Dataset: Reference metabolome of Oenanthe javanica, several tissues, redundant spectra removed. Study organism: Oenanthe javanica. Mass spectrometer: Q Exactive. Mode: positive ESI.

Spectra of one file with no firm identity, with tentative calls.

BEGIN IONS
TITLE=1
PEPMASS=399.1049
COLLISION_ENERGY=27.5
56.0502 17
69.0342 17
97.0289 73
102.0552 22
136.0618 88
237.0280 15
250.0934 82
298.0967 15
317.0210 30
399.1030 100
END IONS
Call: By mass alone: 136.0618 C5H6N5+, 102.0552 C4H8NO2+, 97.0289 C5H5O2+. No confident formula. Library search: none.

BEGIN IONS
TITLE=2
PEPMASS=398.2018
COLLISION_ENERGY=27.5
69.0342 36 C4H5O+
69.0706 29 C5H9+
73.0291 86 C3H5O2+
85.0289 100 C4H5O2+
97.0288 66 C5H5O2+
115.0392 32 C5H7O3+
127.0390 33 C6H7O3+
133.0496 42 C5H9O4+
145.0495 60 C6H9O4+
163.0598 30 C6H11O5+
END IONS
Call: Tentatively C=C(C)CCOC1OC(COC2OCC(O)C(O)C2O)C(O)C(O)C1O or a related isomer (C16H28O10, [M+NH4]+). Class: Fatty Acyls. (p = 0.52)

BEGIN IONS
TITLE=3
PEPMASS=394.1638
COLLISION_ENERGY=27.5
69.0706 79 C5H9+
84.0449 46 C4H6NO+
116.0166 57 C4H6NOS+
130.0499 48 C5H8NO3+
145.0684 38 C7H13OS+
162.0219 100 C5H8NO3S+
230.0842 35 C10H16NO3S+ (C5H12N2O4 lost)
248.0950 90 C10H18NO4S+ (C5H10N2O3 lost)
265.1218 34 C10H21N2O4S+ (C5H7NO3 lost)
319.1317 30 C13H23N2O5S+ (C2H5NO2 lost)
END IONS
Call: Tentatively NC(CCC(=O)NC(CSCCCCCO)C(=O)NCC(=O)O)C(=O)O or a related isomer (C15H27N3O7S, [M+H]+). Class: Carboxylic acids and derivatives. (p = 0.51).
Ranked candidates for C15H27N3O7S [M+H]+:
  0.11 NC(CCC(=O)NC(CSCCCCCO)C(=O)NCC(=O)O)C(=O)O
  0.06 CCCC(O)CSCC(NC(=O)CCC(N)C(=O)O)C(=O)NCC(=O)O
  0.83 something else

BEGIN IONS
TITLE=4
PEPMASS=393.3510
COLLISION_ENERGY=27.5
81.0705 55 C6H9+
93.0703 25 C7H9+
95.0859 73 C7H11+
105.0702 29 C8H9+
107.0858 36 C8H11+
109.1014 32 C8H13+
119.0857 33 C9H11+
121.1014 24 C9H13+
149.1322 27 C11H17+
393.3511 100 C29H45+ precursor
END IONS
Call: Tentative composition C29H45+. (p = 0.86)

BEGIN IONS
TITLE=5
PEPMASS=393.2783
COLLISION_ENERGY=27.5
81.0705 79 C6H9+
93.0703 85 C7H9+
95.0496 71 C6H7O+
95.0859 78 C7H11+
105.0702 100 C8H9+
107.0858 57 C8H11+
119.0857 90 C9H11+
133.1011 66 C10H13+
145.1011 68 C11H13+
155.0102 61
END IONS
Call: Ion C27H37O2+, likely [M+H]+ of C27H36O2; structure open. Class: Prenol lipids. (p = 0.73).
Ranked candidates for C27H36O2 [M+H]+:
  0.37 3-hydroxy-10'-apo-alpha-carotenal, CC(C=CC=O)=CC=CC=C(C)C=CC=C(C)C=CC1C(C)=CC(O)CC1(C)C
  0.63 something else

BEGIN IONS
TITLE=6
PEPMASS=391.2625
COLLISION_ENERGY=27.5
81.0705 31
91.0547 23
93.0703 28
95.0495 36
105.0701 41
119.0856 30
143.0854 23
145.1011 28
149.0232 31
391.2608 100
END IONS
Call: Tentative formulas, best first: C27H35O2+ 0.82; C19H39N2O4S+ 0.18. Assuming C27H35O2+: peaks explained: 145.1011 C11H13+, 143.0854 C11H11+, 119.0856 C9H11+, 105.0701 C8H9+, 95.0495 C6H7O+, 93.0703 C7H9+, 91.0547 C7H7+, 81.0705 C6H9+. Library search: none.

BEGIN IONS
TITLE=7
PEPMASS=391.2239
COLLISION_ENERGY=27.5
55.0550 29 C4H7+
67.0550 23 C5H7+
69.0706 37 C5H9+
81.0705 29 C6H9+
83.0861 30 C6H11+
97.1016 21 C7H13+
98.9846 97 H4O4P+
121.1013 23 C9H13+
155.0103 100 C3H8O5P+
237.2215 23 C16H29O+ (C3H7O5P lost)
END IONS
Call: Tentative composition C19H36O6P+. (p = 0.56)

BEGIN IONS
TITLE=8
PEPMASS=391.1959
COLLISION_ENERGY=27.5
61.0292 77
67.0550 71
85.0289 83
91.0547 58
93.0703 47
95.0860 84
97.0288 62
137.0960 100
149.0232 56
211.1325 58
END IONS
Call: Precursor loses C6H12O6 to 211.1325. By mass alone: 149.0232 C8H5O3+, 137.0960 C9H13O+, 97.0288 C5H5O2+, 95.0860 C7H11+, 93.0703 C7H9+, 91.0547 C7H7+, 85.0289 C4H5O2+. No confident formula. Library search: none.

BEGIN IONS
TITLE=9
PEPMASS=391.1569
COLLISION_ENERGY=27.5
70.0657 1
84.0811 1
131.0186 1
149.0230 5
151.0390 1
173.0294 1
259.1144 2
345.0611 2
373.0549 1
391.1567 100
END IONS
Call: Precursor loses C5H8O4 to 259.1144. By mass alone: 149.0230 C8H5O3+, 84.0811 C5H10N+, 70.0657 C4H8N+. No confident formula. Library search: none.

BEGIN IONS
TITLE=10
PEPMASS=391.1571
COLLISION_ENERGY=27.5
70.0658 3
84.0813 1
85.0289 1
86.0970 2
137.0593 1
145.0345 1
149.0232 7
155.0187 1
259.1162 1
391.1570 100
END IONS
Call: Reads as metal adduct ion. (p = 0.54)

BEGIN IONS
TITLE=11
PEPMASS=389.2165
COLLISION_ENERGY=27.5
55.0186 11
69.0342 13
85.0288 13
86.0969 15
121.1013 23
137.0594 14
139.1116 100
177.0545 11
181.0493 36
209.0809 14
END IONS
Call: By mass alone: 139.1116 C9H15O+, 121.1013 C9H13+, 86.0969 C5H12N+, 85.0288 C4H5O2+. No confident formula. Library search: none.

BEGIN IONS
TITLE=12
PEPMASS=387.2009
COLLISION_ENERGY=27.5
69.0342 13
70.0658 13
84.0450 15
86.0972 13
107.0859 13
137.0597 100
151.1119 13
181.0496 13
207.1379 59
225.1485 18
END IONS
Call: Precursor loses C6H10O5 to 225.1485, C6H12O6 to 207.1379. By mass alone: 151.1119 C10H15O+, 107.0859 C8H11+, 84.0450 C4H6NO+. No confident formula. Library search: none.

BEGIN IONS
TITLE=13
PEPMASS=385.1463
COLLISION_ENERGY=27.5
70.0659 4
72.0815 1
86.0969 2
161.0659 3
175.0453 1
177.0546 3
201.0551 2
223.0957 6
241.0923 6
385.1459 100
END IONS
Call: By mass alone: 86.0969 C5H12N+. No confident formula. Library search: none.

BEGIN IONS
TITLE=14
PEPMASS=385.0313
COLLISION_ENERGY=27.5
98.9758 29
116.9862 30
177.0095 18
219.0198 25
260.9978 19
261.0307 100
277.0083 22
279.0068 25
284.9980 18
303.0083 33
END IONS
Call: Tentative formulas, best first: C15H14FN2O5S2+ 0.09. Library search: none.

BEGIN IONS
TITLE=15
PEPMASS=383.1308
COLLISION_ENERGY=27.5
69.9336 4
136.0616 5 C5H6N5+
137.0594 5 C8H9O2+
148.0616 2 C6H6N5+
162.0772 9
188.0572 4 C8H6N5O+ (C6H13NO6 lost)
192.0520 4 C7H6N5O2+ (C7H13NO5 lost)
234.0626 4 C9H8N5O3+ (C5H11NO4 lost)
252.0727 27 C9H10N5O4+ (C5H9NO3 lost)
383.1308 100 C14H19N6O7+ precursor
END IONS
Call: Tentative composition C14H19N6O7+. (p = 0.58)

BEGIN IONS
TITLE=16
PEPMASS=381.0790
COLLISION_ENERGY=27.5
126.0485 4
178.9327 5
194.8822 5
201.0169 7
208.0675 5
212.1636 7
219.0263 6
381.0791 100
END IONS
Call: Ion C15H18NaO10+, likely [M+Na]+ of C15H18O10; structure open.

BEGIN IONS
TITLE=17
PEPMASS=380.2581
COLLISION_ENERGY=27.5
91.0547 4 C7H7+
117.0576 3
158.0448 4
166.0651 8 C12H8N+
167.0730 5 C12H9N+•
182.0964 41 C13H12N+ (C12H22O2 lost)
222.1269 5
226.1224 40 C15H16NO+ (C10H18O lost)
250.1230 3 C17H16NO+ (C8H18O lost)
380.2581 100 C25H34NO2+ precursor
END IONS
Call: Tentative composition C25H34NO2+. (p = 0.81).
Ranked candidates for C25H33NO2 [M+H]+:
  0.14 CC(C)=CCCC(C)=CCCC1(C)C=CC2=C(O1)C(C)N(O)c1ccccc12
  0.09 CC(C)=CCCC(C)=CCCC1(C)C=CC2=C(O1)c1ccccc1N(O)C2C
  0.77 something else

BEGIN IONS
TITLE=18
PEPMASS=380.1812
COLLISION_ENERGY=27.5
72.0815 16 C4H10N+
86.0971 8 C5H12N+
88.0399 9 C3H6NO2+
91.0547 10 C7H7+
120.0809 100 C8H10N+
130.0651 24 C9H8N+
175.0866 18 C10H11N2O+
190.0860 7 C11H12NO2+ (C7H14N2O4 lost)
235.1076 76 C12H15N2O3+ (C6H11NO3 lost)
263.1028 13 C13H15N2O4+ (C5H11NO2 lost)
END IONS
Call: Tentatively Asp-Phe-Val, CC(C)C(NC(=O)C(Cc1ccccc1)NC(=O)C(N)CC(=O)O)C(=O)O or a related isomer (C18H25N3O6, [M+H]+). Class: Polypeptides. (p = 0.65).
Ranked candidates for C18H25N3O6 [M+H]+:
  0.65 Asp-Phe-Val, CC(C)C(NC(=O)C(Cc1ccccc1)NC(=O)C(N)CC(=O)O)C(=O)O
  0.35 something else

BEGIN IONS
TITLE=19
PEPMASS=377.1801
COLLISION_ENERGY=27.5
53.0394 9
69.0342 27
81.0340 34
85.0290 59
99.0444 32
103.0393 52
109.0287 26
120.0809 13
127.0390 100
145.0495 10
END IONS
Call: By mass alone: 145.0495 C6H9O4+, 127.0390 C6H7O3+, 120.0809 C8H10N+, 109.0287 C6H5O2+, 103.0393 C4H7O3+, 99.0444 C5H7O2+, 85.0290 C4H5O2+, 81.0340 C5H5O+. No confident formula. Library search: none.

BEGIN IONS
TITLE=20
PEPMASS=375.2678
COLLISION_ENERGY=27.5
81.0705 55 C6H9+
91.0547 58 C7H7+
93.0703 78 C7H9+
95.0860 46 C7H11+
105.0702 100 C8H9+
107.0859 46 C8H11+
119.0857 76 C9H11+
121.1013 71 C9H13+
131.0855 49 C10H11+
145.1011 60 C11H13+
END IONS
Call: Tentative composition C27H35O+. (p = 0.74).
Ranked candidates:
  0.13 3-hydroxy-10'-apo-alpha-carotenal, CC(C=CC=O)=CC=CC=C(C)C=CC=C(C)C=CC1C(C)=CC(O)CC1(C)C as [M+H-H2O]+
  0.09 CC(C=CC=O)=CC=CC=C(C)C=CC=C(C)C=CC1C(C)=CC=CC1(C)C as [M+H]+ (in silico)
  0.78 something else

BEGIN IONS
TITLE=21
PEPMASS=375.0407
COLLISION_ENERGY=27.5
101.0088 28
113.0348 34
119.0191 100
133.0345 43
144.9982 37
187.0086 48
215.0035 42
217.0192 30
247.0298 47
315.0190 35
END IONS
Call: By mass alone: 113.0348 C4H5N2O2+. No confident formula. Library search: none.

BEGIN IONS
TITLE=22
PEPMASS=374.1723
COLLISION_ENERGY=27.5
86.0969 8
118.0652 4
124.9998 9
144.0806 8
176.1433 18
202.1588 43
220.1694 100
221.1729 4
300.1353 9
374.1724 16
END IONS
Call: By mass alone: 144.0806 C10H10N+, 86.0969 C5H12N+. No confident formula. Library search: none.

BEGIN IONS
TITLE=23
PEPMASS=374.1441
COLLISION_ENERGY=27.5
85.0289 14 C4H5O2+
89.0391 4 C7H5+
97.0286 5 C5H5O2+
117.0336 14 C8H5O+
127.0391 3
145.0282 37 C9H5O2+
145.0492 3
149.0594 6 C9H9O2+
177.0544 100 C10H9O3+ (C6H15NO6 lost)
195.0649 46 C10H11O4+ (C6H13NO5 lost)
END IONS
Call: Tentatively COc1cc(C=CC(=O)O)ccc1OC1OC(CO)C(O)C(O)C1O or a related isomer (C16H20O9, [M+NH4]+). Class: Organooxygen compounds. (p = 0.61).
Ranked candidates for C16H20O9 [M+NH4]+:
  0.61 COc1cc(C=CC(=O)O)ccc1OC1OC(CO)C(O)C(O)C1O
  0.12 Feruloyl Hexoside, COc1cc(C=CC(=O)OC2OC(CO)C(O)C(O)C2O)ccc1O
  0.27 something else

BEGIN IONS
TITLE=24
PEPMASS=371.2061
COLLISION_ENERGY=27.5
67.0550 92 C5H7+
79.0548 66 C6H7+
81.0705 100 C6H9+
93.0703 64 C7H9+
95.0859 68 C7H11+
97.0653 97 C6H9O+
107.0859 41 C8H11+
109.1014 44 C8H13+
121.1014 85 C9H13+
234.9900 52
END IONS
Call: Ion C19H31O7+, likely [M+H]+ of C19H30O7; structure open. (p = 0.84)

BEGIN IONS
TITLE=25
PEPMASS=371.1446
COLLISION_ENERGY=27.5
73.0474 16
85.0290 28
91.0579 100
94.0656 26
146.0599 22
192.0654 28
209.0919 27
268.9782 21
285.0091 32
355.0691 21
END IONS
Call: Precursor loses C6H10O5 to 209.0919. By mass alone: 146.0599 C9H8NO+, 94.0656 C6H8N+, 85.0290 C4H5O2+. No confident formula. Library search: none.

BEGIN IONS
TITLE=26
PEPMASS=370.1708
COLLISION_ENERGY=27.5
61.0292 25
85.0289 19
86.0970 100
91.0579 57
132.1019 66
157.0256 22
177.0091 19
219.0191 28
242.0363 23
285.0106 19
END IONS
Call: Tentative composition C14H28NO10+. The call may need more than this one scan.

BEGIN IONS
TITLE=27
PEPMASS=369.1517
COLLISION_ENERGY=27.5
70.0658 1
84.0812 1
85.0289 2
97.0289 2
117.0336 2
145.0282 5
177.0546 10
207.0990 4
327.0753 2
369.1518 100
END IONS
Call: Precursor loses C6H10O5 to 207.0990. By mass alone: 97.0289 C5H5O2+, 85.0289 C4H5O2+, 84.0812 C5H10N+. No confident formula. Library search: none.

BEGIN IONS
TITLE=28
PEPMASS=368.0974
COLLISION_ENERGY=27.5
91.0549 7 C7H7+
97.0289 10 C5H5O2+
113.0238 7 C5H5O3+
119.0494 17 C8H7O+
123.0077 8
141.0177 5 C6H5O4+
147.0440 100 C9H7O2+
165.0547 55 C9H9O3+
169.0128 6 C7H5O5+ (C9H13NO4 lost)
177.0546 30 C10H9O3+ (C6H9NO6 lost)
END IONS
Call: Ion C16H18NO9+, likely [M+NH4]+ of C16H14O9; structure open. (p = 0.87)

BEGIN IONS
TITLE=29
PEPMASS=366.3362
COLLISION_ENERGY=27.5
55.0550 27 C4H7+
67.0549 66 C5H7+
69.0706 31 C5H9+
79.0548 14 C6H7+
81.0704 66 C6H9+
93.0703 16 C7H9+
95.0859 50 C7H11+
109.1014 18 C8H13+
307.2627 96 C20H35O2+ (C3H9N lost)
366.3362 100 C23H44NO2+ precursor
END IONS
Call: A weak lead: FA 18:2 ester of choline, C23H44NO2, [M]+. (p = 0.64)

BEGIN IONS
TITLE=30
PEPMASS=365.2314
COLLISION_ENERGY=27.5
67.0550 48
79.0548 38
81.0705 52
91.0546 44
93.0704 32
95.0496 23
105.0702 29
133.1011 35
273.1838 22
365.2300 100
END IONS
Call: By mass alone: 133.1011 C10H13+, 105.0702 C8H9+, 95.0496 C6H7O+, 93.0704 C7H9+, 91.0546 C7H7+, 81.0705 C6H9+, 79.0548 C6H7+. No confident formula. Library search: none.

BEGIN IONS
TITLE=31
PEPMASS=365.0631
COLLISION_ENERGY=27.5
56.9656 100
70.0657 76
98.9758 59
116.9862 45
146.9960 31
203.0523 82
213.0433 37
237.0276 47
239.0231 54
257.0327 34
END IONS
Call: Reads as calcium adduct ion (CaC11H19NO10+). (p = 0.67)

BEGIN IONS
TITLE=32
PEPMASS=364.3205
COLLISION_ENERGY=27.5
55.0551 23 C4H7+
67.0550 54 C5H7+
69.0706 21 C5H9+
79.0549 35 C6H7+
81.0705 43 C6H9+
93.0703 37 C7H9+
95.0860 32 C7H11+
107.0858 18 C8H11+
305.2473 81 C20H33O2+ (C3H9N lost)
364.3206 100 C23H42NO2+ precursor
END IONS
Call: Ion C23H42NO2+, likely [M]+ of C23H42NO2; structure open. Class: Organonitrogen compounds. (p = 0.85)

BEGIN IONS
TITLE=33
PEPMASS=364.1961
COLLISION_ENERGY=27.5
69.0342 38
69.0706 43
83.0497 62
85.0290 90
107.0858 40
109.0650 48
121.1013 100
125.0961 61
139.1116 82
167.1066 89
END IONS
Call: Tentative formulas, best first: C16H30NO8+ 0.83. Assuming C16H30NO8+: fragment formulas: 167.1066 C10H15O2+, 139.1116 C9H15O+, 125.0961 C8H13O+, 121.1013 C9H13+, 109.0650 C7H9O+, 107.0858 C8H11+, 85.0290 C4H5O2+, 83.0497 C5H7O+, 69.0706 C5H9+, 69.0342 C4H5O+. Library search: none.

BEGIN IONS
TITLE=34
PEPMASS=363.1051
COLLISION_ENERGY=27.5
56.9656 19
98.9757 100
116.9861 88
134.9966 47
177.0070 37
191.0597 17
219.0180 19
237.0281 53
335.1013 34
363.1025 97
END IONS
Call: No confident formula. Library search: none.
